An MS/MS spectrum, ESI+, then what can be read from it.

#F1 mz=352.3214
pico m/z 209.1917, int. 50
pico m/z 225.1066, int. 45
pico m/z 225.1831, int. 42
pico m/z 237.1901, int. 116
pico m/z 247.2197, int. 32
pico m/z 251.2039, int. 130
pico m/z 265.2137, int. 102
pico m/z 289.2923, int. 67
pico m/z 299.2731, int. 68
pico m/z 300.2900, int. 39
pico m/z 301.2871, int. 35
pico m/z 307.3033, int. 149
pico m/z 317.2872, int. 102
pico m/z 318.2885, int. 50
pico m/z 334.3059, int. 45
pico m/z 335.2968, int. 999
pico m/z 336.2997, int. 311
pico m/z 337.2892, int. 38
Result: The ion is C22H42NO2+. A better scan would help confirm this. Eluted at 430 s.

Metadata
Source: Cyanobacteria
Acquired on: microTOF LC
Preparation in this study: Crude extracts and 75% and 100% MeOH fractions after C8 chromatography; analysed by LC-MS on a microTOF LC instrument.
Sample metadata: method: microTOF LC; material: culture extract; setting: freshwater
Dataset: Freshwater Cyanobacteria Crudes and Fractions University of Hawaii at Manoa
Keywords: Freshwater Cyanobacteria
